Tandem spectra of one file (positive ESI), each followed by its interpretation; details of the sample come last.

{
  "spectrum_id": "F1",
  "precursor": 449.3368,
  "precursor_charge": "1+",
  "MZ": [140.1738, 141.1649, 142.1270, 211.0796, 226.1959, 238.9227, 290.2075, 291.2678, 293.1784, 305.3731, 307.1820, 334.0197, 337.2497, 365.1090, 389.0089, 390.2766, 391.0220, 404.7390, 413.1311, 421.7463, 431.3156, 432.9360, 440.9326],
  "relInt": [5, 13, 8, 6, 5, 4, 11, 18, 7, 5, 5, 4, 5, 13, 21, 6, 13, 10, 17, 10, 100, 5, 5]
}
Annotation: Tentative composition C26H45N2O4+. A better scan would help confirm this. Much of the strong signal is not assigned to this ion. It comes off at 695 s.

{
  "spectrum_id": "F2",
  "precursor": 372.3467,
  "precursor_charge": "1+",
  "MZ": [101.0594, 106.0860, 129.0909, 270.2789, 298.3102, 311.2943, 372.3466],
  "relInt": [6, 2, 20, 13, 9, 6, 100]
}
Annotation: Tentative composition C22H46NO3+. A better scan would help confirm this. (p = 0.75). It comes off at 697 s.
Assigned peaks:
372.3466: precursor
311.2943: C20H39O2+ loss of C2H7NO
298.3102: C19H40NO+ loss of C3H6O2
270.2789: C17H36NO+ loss of C5H10O2
129.0909: C7H13O2+
106.0860: C4H12NO2+
101.0594: C5H9O2+

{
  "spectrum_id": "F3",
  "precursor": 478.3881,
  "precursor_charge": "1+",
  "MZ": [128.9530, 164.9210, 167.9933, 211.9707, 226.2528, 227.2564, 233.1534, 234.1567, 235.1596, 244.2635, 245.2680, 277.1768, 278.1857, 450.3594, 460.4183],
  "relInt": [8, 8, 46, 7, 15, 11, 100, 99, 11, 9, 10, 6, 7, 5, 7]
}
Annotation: Tentative composition C29H52NO4+. A better scan would help confirm this. It comes off at 690 s.

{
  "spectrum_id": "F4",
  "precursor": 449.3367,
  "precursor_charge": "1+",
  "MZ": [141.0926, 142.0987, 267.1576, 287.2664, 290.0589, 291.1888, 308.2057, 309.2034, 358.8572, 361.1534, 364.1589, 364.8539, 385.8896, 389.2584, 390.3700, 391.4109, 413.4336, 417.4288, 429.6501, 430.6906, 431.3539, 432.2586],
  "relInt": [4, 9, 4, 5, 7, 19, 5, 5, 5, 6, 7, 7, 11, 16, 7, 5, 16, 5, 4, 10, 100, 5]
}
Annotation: Tentative composition C26H45N2O4+. A better scan would help confirm this. Much of the strong signal is not assigned to this ion. It comes off at 669 s.

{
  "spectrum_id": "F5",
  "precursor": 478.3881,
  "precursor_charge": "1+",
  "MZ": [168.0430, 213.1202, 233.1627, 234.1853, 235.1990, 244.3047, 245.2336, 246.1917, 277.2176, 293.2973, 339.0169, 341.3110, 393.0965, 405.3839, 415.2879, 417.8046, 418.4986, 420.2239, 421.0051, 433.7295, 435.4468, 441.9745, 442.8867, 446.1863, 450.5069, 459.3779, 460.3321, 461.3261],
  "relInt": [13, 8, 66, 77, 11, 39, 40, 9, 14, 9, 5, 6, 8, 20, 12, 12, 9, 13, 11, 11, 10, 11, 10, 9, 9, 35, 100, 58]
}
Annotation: Tentative composition C29H52NO4+. It comes off at 691 s.

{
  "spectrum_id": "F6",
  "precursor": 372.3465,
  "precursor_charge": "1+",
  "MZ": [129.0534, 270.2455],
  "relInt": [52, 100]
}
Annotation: Tentative composition C22H46NO3+. Much of the strong signal is not assigned to this ion. It comes off at 677 s.

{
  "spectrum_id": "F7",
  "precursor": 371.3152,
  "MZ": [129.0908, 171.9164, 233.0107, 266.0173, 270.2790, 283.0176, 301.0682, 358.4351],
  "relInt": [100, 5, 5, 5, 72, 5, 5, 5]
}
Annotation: Tentative composition C22H43O4+. (p = 0.64). It comes off at 713 s.
Assigned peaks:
129.0908: C7H13O2+

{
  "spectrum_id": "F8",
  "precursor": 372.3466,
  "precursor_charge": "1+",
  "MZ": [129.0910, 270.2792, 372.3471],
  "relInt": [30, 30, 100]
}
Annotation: Composition C22H46NO3+; not identified further. A better scan would help confirm this. (p = 0.92). It comes off at 684 s.
Assigned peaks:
372.3471: precursor
270.2792: C17H36NO+ loss of C5H10O2
129.0910: C7H13O2+

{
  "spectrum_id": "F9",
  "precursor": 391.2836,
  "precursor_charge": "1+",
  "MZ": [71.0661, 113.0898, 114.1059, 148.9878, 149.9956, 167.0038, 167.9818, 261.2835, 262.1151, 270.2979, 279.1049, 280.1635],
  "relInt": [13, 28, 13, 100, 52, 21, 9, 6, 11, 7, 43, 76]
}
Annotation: Tentative composition C24H39O4+. A better scan would help confirm this. Much of the strong signal is not assigned to this ion. It comes off at 672 s.

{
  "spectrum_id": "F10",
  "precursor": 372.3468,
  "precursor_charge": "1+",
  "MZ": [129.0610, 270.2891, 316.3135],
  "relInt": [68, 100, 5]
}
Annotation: Tentative composition C22H46NO3+. A better scan would help confirm this. It comes off at 713 s.

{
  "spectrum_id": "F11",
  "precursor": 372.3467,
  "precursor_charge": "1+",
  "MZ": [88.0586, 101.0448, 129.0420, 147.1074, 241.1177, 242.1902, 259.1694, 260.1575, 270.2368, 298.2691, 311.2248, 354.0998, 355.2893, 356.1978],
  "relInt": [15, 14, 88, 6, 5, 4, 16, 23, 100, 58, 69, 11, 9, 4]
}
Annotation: Composition C22H46NO3+; not identified further. A better scan would help confirm this. Much of the strong signal is not assigned to this ion. It comes off at 699 s.

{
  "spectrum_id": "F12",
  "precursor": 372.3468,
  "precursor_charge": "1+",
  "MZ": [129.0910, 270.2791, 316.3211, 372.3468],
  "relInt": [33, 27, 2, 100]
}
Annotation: Tentative composition C22H46NO3+. (p = 0.88). It comes off at 711 s.
Assigned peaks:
372.3468: precursor
316.3211: C19H42NO2+ loss of C3H4O
270.2791: C17H36NO+ loss of C5H10O2
129.0910: C7H13O2+

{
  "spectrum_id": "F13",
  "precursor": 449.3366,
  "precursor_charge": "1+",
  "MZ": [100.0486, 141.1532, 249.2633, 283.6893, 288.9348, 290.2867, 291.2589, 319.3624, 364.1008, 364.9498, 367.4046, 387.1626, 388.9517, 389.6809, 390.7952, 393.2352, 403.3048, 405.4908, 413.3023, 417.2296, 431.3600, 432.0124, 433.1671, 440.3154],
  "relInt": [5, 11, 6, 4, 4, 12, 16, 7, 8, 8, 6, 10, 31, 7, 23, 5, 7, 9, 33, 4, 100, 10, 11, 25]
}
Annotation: Tentative composition C26H45N2O4+. A better scan would help confirm this. Much of the strong signal is not assigned to this ion. It comes off at 704 s.

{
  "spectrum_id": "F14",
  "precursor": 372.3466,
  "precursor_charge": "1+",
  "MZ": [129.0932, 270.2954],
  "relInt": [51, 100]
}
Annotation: Tentative composition C22H46NO3+. A better scan would help confirm this. Much of the strong signal is not assigned to this ion. It comes off at 685 s.

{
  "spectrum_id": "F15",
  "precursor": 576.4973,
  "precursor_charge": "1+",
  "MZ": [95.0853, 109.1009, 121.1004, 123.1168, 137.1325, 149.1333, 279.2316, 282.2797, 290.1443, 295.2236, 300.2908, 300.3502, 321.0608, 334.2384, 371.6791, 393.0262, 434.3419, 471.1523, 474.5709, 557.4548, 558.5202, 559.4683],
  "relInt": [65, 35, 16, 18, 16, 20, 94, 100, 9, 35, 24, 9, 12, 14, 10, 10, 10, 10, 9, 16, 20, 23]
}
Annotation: Tentative composition C36H66NO4+. (p = 0.85). It comes off at 724 s.
Assigned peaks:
334.2384: C20H32NO3+
282.2797: C18H36NO+
279.2316: C18H31O2+
149.1333: C11H17+
137.1325: C10H17+
123.1168: C9H15+
121.1004: C9H13+
109.1009: C8H13+
95.0853: C7H11+

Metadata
Organism or sample type: Homo sapiens
Preparation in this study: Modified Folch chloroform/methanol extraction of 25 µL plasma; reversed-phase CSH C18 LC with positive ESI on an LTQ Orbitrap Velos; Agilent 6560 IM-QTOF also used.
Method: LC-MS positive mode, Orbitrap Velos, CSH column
Material: plasma
Extract: modified Folch chloroform/methanol
Dataset: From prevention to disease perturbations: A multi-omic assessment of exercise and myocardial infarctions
